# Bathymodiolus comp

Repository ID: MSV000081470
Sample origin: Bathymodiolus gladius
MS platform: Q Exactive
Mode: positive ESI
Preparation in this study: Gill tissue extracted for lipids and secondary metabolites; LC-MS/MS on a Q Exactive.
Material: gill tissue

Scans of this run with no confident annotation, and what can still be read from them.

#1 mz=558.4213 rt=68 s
strong (>30%): 59.0499 [C3H7O+] 117.0913 [C6H13O2+]
medium (5-30%): 57.0342 [C3H5O+] 70.0656 86.0968 115.0755 [C6H11O2+] 129.1026 175.1327 [C9H19O3+]
weak (<5%): 72.0814 84.0813 101.0599 104.0529 120.0805 148.0605 212.1017 259.0852 392.9333 410.9449
Assignment: Likely PPG (9), CC(O)COC(C)COC(C)COC(C)COC(C)COC(C)COC(C)COC(C)COC(C)CO or a close isomer (C27H56O10, [M+NH4]+). Likely class: Organooxygen compounds. Confidence 0.89.
Ranked candidates for C27H56O10 [M+NH4]+: 0.47 PPG (9), CC(O)COC(C)COC(C)COC(C)COC(C)COC(C)COC(C)COC(C)COC(C)CO; 0.53 none of these

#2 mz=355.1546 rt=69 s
strong (>30%): 58.0660 [C3H8N+] 136.0618 [C5H6N5+ protonated adenine] 250.0935 [C10H12N5O3+ (piece *CC1OC(n2cnc3c(N)ncnc32)C(O)C1O)]
medium (5-30%): 91.0579 [C4H11S+] 97.0288 [C5H5O2+] 102.0554 [C4H8NO2+] 251.0966 252.9448 285.0094 298.0968 [C11H16N5O3S+]
weak (<5%): 59.0500 [C3H7O+] 70.0657 73.0477 84.0814 129.1390 [C7H17N2+] 145.0317 148.0606 220.1004 237.0321 241.0748 275.0910 281.2586
Assignment: [M]+ of C14H23N6O3S, probably S-Adenosylmethioninamine, C[S+](CCCN)CC1OC(n2cnc3c(N)ncnc32)C(O)C1O. Likely class: 5'-deoxyribonucleosides. Confidence 0.74.
Ranked candidates for C14H23N6O3S [M]+: 0.74 S-Adenosylmethioninamine, C[S+](CCCN)CC1OC(n2cnc3c(N)ncnc32)C(O)C1O; 0.26 none of these

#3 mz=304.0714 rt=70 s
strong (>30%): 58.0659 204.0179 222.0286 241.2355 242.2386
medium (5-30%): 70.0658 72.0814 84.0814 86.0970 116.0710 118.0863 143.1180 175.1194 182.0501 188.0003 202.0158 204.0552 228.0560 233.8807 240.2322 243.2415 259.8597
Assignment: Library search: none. Formula: undetermined. Fragments with one fitting formula: 118.0863 C5H12NO2+, 116.0710 C5H10NO2+, 86.0970 C5H12N+, 84.0814 C5H10N+, 72.0814 C4H10N+, 70.0658 C4H8N+.

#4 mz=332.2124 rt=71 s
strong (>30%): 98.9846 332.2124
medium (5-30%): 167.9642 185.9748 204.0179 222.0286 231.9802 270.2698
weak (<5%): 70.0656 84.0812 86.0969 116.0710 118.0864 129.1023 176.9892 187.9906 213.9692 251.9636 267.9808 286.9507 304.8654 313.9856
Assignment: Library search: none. Formula: undetermined. Fragments with one fitting formula: 129.1023 C6H13N2O+, 118.0864 C5H12NO2+, 116.0710 C5H10NO2+, 86.0969 C5H12N+, 84.0812 C5H10N+, 70.0656 C4H8N+.

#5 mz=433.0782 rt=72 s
strong (>30%): 127.0326 [C5H7N2S+] 168.0768 [C7H10N3O2+] 200.0489 [C7H10N3O2S+]
medium (5-30%): 72.0813 [C4H10N+] 84.0814 [C5H10N+] 86.0970 [C5H12N+] 98.9847 128.0409 148.0604 [C5H10NO4+] 156.0590 [C6H10N3S+] 201.0566 202.0644 [C7H12N3O2S+] 233.0287 234.0367 [C7H12N3O2S2+] 266.0076 433.0779 [C14H21N6O4S3+ precursor]
weak (<5%): 70.0658 [C4H8N+] 89.0600 104.0710 129.1025 289.1309
Assignment: C14H21N6O4S3+; most likely C14H20N6O4S3 as [M+H]+. No structure assigned. Confidence 0.88.
Ranked candidates for C14H20N6O4S3 [M+H]+: 0.19 Cn1cnc(SSSc2ncn(C)c2CC(N)C(=O)O)c1CC(N)C(=O)O (in silico); 0.81 none of these

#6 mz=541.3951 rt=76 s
strong (>30%): 59.0499 [C3H7O+]
medium (5-30%): 57.0343 [C3H5O+] 70.0658 72.0815 99.0445 [C5H7O2+] 101.0600 [C5H9O2+] 117.0912 [C6H13O2+] 148.0605
weak (<5%): 84.0450 86.0970 87.0449 104.0706 115.0756 175.1328
Assignment: [M+H]+ of C27H56O10; best candidate, uncertain: PPG (9), CC(O)COC(C)COC(C)COC(C)COC(C)COC(C)COC(C)COC(C)COC(C)CO. Likely class: Organooxygen compounds. Confidence 0.70.
Ranked candidates for C27H56O10 [M+H]+: 0.70 PPG (9), CC(O)COC(C)COC(C)COC(C)COC(C)COC(C)COC(C)COC(C)COC(C)CO; 0.30 none of these

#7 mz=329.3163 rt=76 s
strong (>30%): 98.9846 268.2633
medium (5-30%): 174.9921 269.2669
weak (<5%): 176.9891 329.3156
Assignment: Ion formula probably C19H41N2O2+. A better scan would help confirm this. Some main peaks are unassigned, so the spectrum may be mixed.

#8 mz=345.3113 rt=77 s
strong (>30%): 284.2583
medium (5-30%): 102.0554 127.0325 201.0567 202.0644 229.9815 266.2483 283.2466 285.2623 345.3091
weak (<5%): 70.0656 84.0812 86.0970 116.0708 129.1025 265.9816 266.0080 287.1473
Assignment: Ion formula probably C19H41N2O3+. A better scan would help confirm this.

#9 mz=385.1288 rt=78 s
strong (>30%): 59.0500 [C3H7O+] 59.0612 [C2H7N2+] 134.0271 [C4H8NO2S+] 136.0618
medium (5-30%): 88.0220 [C3H6NS+] 117.0913 [C6H13O2+] 129.1387 [C7H17N2+]
weak (<5%): 70.0658 97.0288 112.1122 135.0304 175.1330 239.2191 250.0739 310.2936
Assignment: [M+H]+ of C14H20N6O5S; best candidate, uncertain: S-adenosylhomocysteine, Nc1ncnc2c1ncn2C1OC(CSCCC(N)C(=O)O)C(O)C1O. Likely class: 5'-deoxyribonucleosides. Confidence 0.61.
Ranked candidates for C14H20N6O5S [M+H]+: 0.61 S-adenosylhomocysteine, Nc1ncnc2c1ncn2C1OC(CSCCC(N)C(=O)O)C(O)C1O; 0.39 none of these

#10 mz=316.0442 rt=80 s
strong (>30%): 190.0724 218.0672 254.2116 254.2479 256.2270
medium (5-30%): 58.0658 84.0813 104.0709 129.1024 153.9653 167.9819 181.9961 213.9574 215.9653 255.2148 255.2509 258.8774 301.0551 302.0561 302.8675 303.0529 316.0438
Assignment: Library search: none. Formula: undetermined. Precursor loses H3PO4 to 218.0672. Fragments with one fitting formula: 104.0709 C4H10NO2+, 84.0813 C5H10N+, 58.0658 C3H8N+.

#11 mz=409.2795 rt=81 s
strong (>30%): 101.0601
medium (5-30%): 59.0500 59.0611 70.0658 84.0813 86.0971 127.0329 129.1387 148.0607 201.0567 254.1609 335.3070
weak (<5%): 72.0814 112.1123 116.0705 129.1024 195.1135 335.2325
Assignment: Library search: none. Formula: undetermined. Fragments with one fitting formula: 148.0607 C5H10NO4+, 129.1387 C7H17N2+, 101.0601 C5H9O2+, 86.0971 C5H12N+, 84.0813 C5H10N+, 70.0658 C4H8N+, 59.0611 C2H7N2+.

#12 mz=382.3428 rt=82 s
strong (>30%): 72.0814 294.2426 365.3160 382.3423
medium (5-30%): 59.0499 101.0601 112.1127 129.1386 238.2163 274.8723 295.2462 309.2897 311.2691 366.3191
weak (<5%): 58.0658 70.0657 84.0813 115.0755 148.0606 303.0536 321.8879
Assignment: C22H44N3O2+; most likely C22H43N3O2 as [M+H]+. No structure assigned.

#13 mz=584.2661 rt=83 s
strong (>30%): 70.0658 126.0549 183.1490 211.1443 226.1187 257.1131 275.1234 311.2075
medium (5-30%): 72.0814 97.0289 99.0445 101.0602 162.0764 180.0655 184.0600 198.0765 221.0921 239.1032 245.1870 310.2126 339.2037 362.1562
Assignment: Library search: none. Formula: undetermined. Fragments with one fitting formula: 162.0764 C6H12NO4+, 101.0602 C5H9O2+, 99.0445 C5H7O2+, 97.0289 C5H5O2+, 72.0814 C4H10N+, 70.0658 C4H8N+.

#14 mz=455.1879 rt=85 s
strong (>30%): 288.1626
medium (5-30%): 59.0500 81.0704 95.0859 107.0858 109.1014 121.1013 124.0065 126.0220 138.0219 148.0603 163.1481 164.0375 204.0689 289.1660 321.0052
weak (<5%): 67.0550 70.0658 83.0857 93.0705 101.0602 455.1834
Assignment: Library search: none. Formula: undetermined. Fragments with one fitting formula: 121.1013 C9H13+, 109.1014 C8H13+, 107.0858 C8H11+, 95.0859 C7H11+, 81.0704 C6H9+.

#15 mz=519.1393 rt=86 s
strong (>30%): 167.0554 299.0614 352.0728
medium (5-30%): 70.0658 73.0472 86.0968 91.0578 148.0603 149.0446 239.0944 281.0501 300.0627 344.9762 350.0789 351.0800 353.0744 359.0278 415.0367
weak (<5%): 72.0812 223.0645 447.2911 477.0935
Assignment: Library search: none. Formula: undetermined. Fragments with one fitting formula: 86.0968 C5H12N+, 70.0658 C4H8N+.

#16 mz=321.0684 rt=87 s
strong (>30%): 127.0325 [C5H7N2S+] 168.0772 [C7H10N3O2+] 202.0643 [C7H12N3O2S+] 234.0363 321.0680 [C10H17N4O4S2+ precursor]
medium (5-30%): 59.0499 [C3H7O+] 70.0658 [C4H8N+] 84.0812 [C5H10N+] 90.0375 [C3H8NS+] 176.0380 [C6H10NO3S+] 200.0480 207.9668 228.9975 [C7H7N3O2S2+•] 229.9818 [C7H6N2O3S2+•] 247.0061 274.9310 274.9670 274.9985 278.8975 292.8387 292.9120 302.9816
Assignment: C10H17N4O4S2+; most likely C10H16N4O4S2 as [M+H]+. No structure assigned. A better scan would help confirm this. Confidence 0.85.
Ranked candidates for C10H16N4O4S2 [M+H]+: 0.17 Cn1cnc(SSCC(N)C(=O)O)c1CC(N)C(=O)O (in silico); 0.83 none of these

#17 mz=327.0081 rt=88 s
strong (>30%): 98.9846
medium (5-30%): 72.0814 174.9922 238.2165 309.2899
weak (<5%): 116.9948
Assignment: Ion formula probably C9H19Cl3O4P+.

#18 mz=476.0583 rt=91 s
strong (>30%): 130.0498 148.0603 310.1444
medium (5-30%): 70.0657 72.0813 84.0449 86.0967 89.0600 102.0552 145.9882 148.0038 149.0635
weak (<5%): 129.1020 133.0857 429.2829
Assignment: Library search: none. Formula: undetermined. Fragments with one fitting formula: 130.0498 C5H8NO3+, 102.0552 C4H8NO2+, 89.0600 C4H9O2+, 86.0967 C5H12N+, 84.0449 C4H6NO+, 72.0813 C4H10N+, 70.0657 C4H8N+.

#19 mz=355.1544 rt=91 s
strong (>30%): 58.0659 [C3H8N+] 91.0579 [C4H11S+] 97.0288 [C5H5O2+] 136.0618 [C5H6N5+ protonated adenine] 250.0935 [C10H12N5O3+ (piece *CC1OC(n2cnc3c(N)ncnc32)C(O)C1O)] 285.0096
medium (5-30%): 59.0498 [C3H7O+] 73.0475 87.0445 [C4H7O2+] 129.1388 [C7H17N2+] 252.9446 268.9795 298.0968 303.0214 326.8838
weak (<5%): 220.1000 275.0916 281.2595 286.0110 313.9024 327.8537 329.8318
Assignment: [M]+ of C14H23N6O3S, probably S-Adenosylmethioninamine, C[S+](CCCN)CC1OC(n2cnc3c(N)ncnc32)C(O)C1O. Likely class: 5'-deoxyribonucleosides. Confidence 0.73.
Ranked candidates for C14H23N6O3S [M]+: 0.73 S-Adenosylmethioninamine, C[S+](CCCN)CC1OC(n2cnc3c(N)ncnc32)C(O)C1O; 0.27 none of these

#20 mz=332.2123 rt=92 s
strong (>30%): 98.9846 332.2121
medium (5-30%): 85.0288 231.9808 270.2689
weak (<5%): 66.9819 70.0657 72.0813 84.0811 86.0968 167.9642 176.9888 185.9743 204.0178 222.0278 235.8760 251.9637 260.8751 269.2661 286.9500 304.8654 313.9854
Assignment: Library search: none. Formula: undetermined. Fragments with one fitting formula: 86.0968 C5H12N+, 85.0288 C4H5O2+, 84.0811 C5H10N+.

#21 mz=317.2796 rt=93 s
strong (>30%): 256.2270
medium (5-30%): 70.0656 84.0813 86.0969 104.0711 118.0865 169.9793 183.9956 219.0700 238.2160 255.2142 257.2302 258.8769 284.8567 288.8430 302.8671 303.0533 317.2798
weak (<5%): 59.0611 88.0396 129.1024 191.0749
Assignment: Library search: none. Formula: undetermined. Fragments with one fitting formula: 118.0865 C5H12NO2+, 104.0711 C4H10NO2+, 86.0969 C5H12N+, 84.0813 C5H10N+, 70.0656 C4H8N+.

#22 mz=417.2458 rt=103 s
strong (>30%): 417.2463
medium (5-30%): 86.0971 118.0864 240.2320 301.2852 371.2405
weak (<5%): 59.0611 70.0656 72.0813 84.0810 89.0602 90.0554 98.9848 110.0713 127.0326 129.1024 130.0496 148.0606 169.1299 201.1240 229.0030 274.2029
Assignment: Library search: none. Formula candidates: C17H33N6O6+ (score 0.51, explains 76%). Top candidate: [M+H]+ of C17H32N6O6. Under C17H33N6O6+: peaks explained: 371.2405 C16H31N6O4+, 201.1240 C9H17N2O3+, 148.0606 C5H10NO4+, 130.0496 C5H8NO3+, 129.1024 C6H13N2O+, 118.0864 C5H12NO2+, 110.0713 C5H8N3+, 90.0554 C3H8NO2+, 89.0602 C4H9O2+, 86.0971 C5H12N+, 84.0810 C5H10N+, 72.0813 C4H10N+, 70.0656 C4H8N+, 59.0611 C2H7N2+. Precursor loses CH2O2 to 371.2405.
